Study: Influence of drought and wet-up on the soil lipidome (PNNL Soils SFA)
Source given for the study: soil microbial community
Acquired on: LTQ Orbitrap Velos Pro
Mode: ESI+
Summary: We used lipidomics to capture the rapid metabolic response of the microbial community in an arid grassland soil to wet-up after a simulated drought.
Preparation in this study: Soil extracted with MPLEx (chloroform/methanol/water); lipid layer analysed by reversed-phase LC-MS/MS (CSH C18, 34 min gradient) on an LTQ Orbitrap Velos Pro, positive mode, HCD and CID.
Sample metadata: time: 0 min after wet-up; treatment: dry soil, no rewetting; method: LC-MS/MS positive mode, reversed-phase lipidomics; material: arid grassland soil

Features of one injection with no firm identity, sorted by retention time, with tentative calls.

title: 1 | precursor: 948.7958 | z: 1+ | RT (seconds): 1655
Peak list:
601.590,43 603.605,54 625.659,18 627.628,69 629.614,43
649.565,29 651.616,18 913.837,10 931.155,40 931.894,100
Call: Assigned ions: 627.628 C40H83O4+, 625.659 C45H85+, 603.605 C41H79O2+, 601.590 C41H77O2+. Ion formula probably C61H106NO6+. Likely class: Glycerolipids. Confidence 0.64.

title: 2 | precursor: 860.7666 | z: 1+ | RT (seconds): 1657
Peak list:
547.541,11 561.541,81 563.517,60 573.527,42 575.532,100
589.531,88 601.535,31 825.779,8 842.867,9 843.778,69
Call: Ion formula probably C54H102NO6+.

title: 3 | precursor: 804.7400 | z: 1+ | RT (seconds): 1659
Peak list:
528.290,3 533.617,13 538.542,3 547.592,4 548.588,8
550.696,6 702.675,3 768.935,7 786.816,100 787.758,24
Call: Ion formula probably C51H98NO5+. This ion alone may not settle the call.

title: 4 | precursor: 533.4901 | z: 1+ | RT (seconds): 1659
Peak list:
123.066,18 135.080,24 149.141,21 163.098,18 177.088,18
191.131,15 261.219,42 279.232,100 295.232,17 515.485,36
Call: Ion formula probably C35H65O3+. A better scan would help confirm this.

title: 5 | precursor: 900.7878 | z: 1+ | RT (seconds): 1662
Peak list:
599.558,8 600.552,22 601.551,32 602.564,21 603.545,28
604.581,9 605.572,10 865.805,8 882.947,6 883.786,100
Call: Ion formula probably C57H104NO6+. The selected precursor is its M+2 isotope peak.

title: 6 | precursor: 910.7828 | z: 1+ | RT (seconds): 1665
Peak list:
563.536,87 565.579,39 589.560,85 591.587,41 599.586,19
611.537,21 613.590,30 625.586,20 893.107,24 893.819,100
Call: Peaks explained: 613.590 C42H77O2+, 611.537 C41H71O3+, 563.536 C37H71O3+. Ion formula probably C58H104NO6+.

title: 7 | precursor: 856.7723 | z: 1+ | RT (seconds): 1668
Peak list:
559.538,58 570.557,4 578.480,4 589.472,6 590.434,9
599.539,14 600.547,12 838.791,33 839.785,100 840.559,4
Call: Ion formula probably C55H102NO5+. A better scan would help confirm this.

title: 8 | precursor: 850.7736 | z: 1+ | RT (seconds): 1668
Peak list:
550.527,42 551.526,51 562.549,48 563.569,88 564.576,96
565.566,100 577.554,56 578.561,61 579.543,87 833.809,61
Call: The ion is C53H102NO6+. The selected precursor is its M+2 isotope peak.
